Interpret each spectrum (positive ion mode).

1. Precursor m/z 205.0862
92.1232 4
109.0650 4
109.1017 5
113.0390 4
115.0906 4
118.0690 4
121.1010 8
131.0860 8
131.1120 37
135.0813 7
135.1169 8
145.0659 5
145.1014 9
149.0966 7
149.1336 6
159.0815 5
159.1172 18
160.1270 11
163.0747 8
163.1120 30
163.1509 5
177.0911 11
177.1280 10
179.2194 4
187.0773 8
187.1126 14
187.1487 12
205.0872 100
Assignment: Best ion formula, uncertain: C12H13O3+. This scan alone may not settle the call. Elutes at 556 s.

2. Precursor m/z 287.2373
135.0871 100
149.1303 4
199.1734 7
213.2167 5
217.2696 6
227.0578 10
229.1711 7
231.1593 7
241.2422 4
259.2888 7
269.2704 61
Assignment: Best ion formula, uncertain: C20H31O+. This scan alone may not settle the call. Elutes at 558 s.

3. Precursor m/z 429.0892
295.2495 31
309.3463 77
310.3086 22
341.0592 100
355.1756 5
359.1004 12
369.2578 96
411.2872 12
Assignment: Reads as siloxane background ion. This scan alone may not settle the call. Elutes at 566 s.

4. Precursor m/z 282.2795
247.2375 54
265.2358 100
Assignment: Best ion formula, uncertain: C18H36NO+. Some main peaks are unassigned, so the spectrum may be mixed. Elutes at 571 s.

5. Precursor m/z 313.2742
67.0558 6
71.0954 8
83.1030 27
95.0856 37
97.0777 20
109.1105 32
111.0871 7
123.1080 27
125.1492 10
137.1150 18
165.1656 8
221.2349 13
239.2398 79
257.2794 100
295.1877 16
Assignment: Best ion formula, uncertain: C19H37O3+. This scan alone may not settle the call. Elutes at 574 s.

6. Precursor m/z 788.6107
97.1012 8 C7H13+
111.1170 5 C8H15+
117.0913 14 C6H13O2+
131.0708 6 C6H11O3+
133.0863 100 C6H13O3+
175.0969 4 C8H15O4+
177.1126 33 C8H17O4+
221.1392 5 C10H21O5+
313.3117 4 C20H41O2+
Assignment: Tentatively CCCCCCCCCCCCCCCCOCCOCCOCCOCCOCCOCCOCCOCCOCCOCCOCCOCCO or a related isomer (C40H82O13, [M+NH4]+). Class: Organooxygen compounds. Elutes at 574 s.
Possible structures for C40H82O13 [M+NH4]+ (probability): 0.58 CCCCCCCCCCCCCCCCOCCOCCOCCOCCOCCOCCOCCOCCOCCOCCOCCOCCO; 0.04 CCCCCCCCC(CCCCCC)COCCOCCOCCOCCOCCOCCOCCOCCOCCOCCOCCOCCO; 0.38 not listed

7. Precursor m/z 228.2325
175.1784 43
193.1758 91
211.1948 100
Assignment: Best ion formula, uncertain: C14H30NO+. Some main peaks are unassigned, so the spectrum may be mixed. Elutes at 575 s.

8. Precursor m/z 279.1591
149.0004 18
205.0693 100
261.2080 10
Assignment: Ion formula C16H23O4+; adduct and structure open. This scan alone may not settle the call. Some main peaks are unassigned, so the spectrum may be mixed. Elutes at 579 s.

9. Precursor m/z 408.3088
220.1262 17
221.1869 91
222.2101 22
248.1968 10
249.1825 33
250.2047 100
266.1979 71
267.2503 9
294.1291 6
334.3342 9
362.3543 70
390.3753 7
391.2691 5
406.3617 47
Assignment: Best ion formula, uncertain: C22H43NNaO4+. This ion alone may not settle the call. Some main peaks are unassigned, so the spectrum may be mixed. Elutes at 581 s.

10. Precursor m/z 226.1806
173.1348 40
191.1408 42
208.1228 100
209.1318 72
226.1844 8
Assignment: Ion formula C13H24NO2+; adduct and structure open. This scan alone may not settle the call. Some main peaks are unassigned, so the spectrum may be mixed. Elutes at 582 s.

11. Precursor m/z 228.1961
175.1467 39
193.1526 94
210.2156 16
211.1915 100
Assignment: Best ion formula, uncertain: C13H26NO2+. This scan alone may not settle the call. Elutes at 584 s.

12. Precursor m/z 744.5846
97.1011 7 C7H13+
111.1169 6 C8H15+
117.0911 13 C6H13O2+
131.0705 5 C6H11O3+
133.0862 100 C6H13O3+
177.1124 33 C8H17O4+
221.1387 6 C10H21O5+
313.3109 5 C20H41O2+
Assignment: Tentatively CCCCCCCCCCCCCCCCOCCOCCOCCOCCOCCOCCOCCOCCOCCOCCOCCO or a related isomer (C38H78O12, [M+NH4]+). Class: Organooxygen compounds. Elutes at 584 s.
Possible structures for C38H78O12 [M+NH4]+ (probability): 0.62 CCCCCCCCCCCCCCCCOCCOCCOCCOCCOCCOCCOCCOCCOCCOCCOCCO; 0.38 not listed

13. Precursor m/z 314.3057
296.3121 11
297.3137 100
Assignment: Best ion formula, uncertain: C19H40NO2+. Some main peaks are unassigned, so the spectrum may be mixed. Elutes at 586 s.

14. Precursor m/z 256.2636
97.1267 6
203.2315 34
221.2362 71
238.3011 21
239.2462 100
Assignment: Best ion formula, uncertain: C16H34NO+. Elutes at 599 s.

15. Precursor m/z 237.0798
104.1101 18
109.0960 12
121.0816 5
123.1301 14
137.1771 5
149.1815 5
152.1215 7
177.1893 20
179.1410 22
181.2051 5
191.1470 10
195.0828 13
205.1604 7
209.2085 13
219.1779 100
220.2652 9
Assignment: Best ion formula, uncertain: C12H14ClN2O+. This scan alone may not settle the call. Some main peaks are unassigned, so the spectrum may be mixed. Elutes at 606 s.

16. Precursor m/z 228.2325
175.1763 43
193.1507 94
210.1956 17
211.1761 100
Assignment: Best ion formula, uncertain: C14H30NO+. This scan alone may not settle the call. Some main peaks are unassigned, so the spectrum may be mixed. Elutes at 607 s.

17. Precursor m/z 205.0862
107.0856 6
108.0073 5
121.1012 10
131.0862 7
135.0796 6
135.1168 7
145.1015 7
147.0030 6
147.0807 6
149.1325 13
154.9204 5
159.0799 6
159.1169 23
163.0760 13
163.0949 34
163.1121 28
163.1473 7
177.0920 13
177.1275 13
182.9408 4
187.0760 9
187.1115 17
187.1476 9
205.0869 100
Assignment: Best ion formula, uncertain: C12H13O3+. This scan alone may not settle the call. Elutes at 607 s.

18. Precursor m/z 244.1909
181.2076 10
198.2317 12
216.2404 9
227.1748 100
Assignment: Ion formula C13H26NO3+; adduct and structure open. This scan alone may not settle the call. Some main peaks are unassigned, so the spectrum may be mixed. Elutes at 612 s.

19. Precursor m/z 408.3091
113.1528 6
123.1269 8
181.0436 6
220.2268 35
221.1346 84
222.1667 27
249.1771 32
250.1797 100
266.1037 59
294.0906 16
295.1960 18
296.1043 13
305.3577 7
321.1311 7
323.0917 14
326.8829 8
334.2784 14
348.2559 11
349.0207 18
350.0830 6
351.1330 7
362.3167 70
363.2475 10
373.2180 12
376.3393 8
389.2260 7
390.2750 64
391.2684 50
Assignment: Best ion formula, uncertain: C22H43NNaO4+. This scan alone may not settle the call. Elutes at 614 s.

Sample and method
Acquired on: LTQ Velos ETD
Run details: run type: pooled QC; method: lipidomics LC-MS/MS positive mode
Dataset: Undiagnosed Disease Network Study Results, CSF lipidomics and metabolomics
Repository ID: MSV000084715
